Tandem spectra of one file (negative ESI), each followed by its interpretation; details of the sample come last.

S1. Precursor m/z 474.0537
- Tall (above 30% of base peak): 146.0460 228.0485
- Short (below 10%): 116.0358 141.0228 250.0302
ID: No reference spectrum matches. Formula candidates: C18H20NO10S2- 0.28; C21H16NO10S- 0.10. RT = 310 s

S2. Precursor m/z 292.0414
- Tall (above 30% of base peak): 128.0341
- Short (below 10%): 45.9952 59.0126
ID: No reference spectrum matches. Formula candidates: C10H15NO5PS- 0.19. RT = 311 s

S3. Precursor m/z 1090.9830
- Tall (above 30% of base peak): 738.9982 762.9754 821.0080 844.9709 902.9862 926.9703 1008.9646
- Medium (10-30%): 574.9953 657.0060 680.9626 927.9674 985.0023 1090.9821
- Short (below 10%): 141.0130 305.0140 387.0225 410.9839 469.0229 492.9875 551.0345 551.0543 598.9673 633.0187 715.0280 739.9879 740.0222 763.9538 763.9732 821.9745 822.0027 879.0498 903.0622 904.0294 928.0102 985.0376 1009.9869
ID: Probably not a sample metabolite as such: salt cluster ion, C24H39O28PNa9K2-. This scan alone may not settle the call. RT = 312 s

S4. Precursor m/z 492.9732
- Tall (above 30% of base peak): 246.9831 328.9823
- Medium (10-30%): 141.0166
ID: Likely inorganic or metal-containing ion. RT = 317 s

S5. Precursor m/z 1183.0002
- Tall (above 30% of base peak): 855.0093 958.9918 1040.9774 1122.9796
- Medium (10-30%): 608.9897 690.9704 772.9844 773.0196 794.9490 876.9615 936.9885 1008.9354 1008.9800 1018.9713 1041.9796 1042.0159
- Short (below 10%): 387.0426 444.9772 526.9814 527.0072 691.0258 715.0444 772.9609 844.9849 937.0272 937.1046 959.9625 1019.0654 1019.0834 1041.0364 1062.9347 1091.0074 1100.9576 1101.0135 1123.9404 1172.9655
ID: Ion formula probably C70H137NO10P-. RT = 319 s.
Peak assignments: 1122.9796 C68H133NO8P- | 1100.9576 C65H131NO9P- | 1041.0364 C69H134NO4- | 1008.9800 C64H131NO4P- | 958.9918 C64H128NO3- | 937.0272 C66H130N-

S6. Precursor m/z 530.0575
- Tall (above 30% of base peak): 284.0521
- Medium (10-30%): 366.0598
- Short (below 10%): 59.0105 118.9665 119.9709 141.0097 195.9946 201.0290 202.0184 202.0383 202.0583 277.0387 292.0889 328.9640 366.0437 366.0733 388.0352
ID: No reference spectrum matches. Formula candidates: C15H22N3O14P2- 0.44. RT = 321 s

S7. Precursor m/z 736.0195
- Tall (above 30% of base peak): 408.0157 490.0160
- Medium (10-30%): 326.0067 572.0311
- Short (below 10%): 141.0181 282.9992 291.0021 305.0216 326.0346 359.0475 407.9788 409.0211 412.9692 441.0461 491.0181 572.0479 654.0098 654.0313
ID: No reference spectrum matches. Formula candidates: C28H19NO21P- 0.08. RT = 321 s

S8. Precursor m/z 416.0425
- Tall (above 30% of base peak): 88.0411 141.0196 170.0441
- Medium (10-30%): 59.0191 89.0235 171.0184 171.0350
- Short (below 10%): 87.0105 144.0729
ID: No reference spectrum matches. Formula: undetermined. Small ions: 89.0235 C3H5O3-, 88.0411 C3H6NO2-. RT = 323 s

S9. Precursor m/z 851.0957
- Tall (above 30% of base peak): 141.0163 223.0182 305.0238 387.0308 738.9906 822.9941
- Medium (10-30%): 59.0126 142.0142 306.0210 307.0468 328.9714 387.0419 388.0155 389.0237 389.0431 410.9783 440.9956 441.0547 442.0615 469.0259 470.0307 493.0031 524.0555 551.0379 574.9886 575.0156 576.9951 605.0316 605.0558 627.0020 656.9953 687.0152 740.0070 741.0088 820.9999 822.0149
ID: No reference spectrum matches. Formula: undetermined. Small ions: 142.0142 C5H4NO4-, 59.0126 C2H3O2-. RT = 323 s

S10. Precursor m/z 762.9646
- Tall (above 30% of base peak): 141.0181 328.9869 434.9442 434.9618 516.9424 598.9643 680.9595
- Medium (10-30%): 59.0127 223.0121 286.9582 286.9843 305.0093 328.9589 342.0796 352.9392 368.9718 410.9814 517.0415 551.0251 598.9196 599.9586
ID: Probably not a sample metabolite as such: salt cluster ion, C16H27O20PNa5K2-. RT = 326 s

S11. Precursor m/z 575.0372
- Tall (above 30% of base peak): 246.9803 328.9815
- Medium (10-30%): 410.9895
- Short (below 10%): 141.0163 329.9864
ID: Likely inorganic or metal-containing ion. RT = 328 s

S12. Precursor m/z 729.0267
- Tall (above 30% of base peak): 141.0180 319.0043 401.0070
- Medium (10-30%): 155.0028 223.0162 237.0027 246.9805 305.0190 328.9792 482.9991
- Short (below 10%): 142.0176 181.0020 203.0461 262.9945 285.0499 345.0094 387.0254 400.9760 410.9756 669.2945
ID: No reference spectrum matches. Formula candidates: C27H23O20P2- 0.13. RT = 328 s

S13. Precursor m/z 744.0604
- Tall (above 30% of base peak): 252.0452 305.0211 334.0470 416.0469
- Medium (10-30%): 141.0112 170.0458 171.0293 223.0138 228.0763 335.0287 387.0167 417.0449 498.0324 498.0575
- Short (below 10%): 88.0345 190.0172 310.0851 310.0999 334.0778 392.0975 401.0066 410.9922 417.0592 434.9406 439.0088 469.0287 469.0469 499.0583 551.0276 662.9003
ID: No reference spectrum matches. Formula candidates: C31H23NO19P- 0.10. RT = 330 s

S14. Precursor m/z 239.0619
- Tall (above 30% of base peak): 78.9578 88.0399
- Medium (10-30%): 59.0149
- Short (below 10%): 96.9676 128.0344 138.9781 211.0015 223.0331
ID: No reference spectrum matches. Formula: undetermined. Small ions: 59.0149 C2H3O2-. RT = 334 s

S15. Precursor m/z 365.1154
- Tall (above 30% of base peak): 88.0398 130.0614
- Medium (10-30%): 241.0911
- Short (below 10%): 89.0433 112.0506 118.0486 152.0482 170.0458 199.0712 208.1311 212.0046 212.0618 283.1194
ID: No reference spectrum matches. Formula: undetermined. Small ions: 112.0506 C4H6N3O-, 88.0398 C3H6NO2-. RT = 337 s

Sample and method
Organism or sample type: Homo sapiens
MS platform: ABI Sciex 6600 TripleTOF
Genotype: circLARP2 knockout
Material: Cultured cells
Strain: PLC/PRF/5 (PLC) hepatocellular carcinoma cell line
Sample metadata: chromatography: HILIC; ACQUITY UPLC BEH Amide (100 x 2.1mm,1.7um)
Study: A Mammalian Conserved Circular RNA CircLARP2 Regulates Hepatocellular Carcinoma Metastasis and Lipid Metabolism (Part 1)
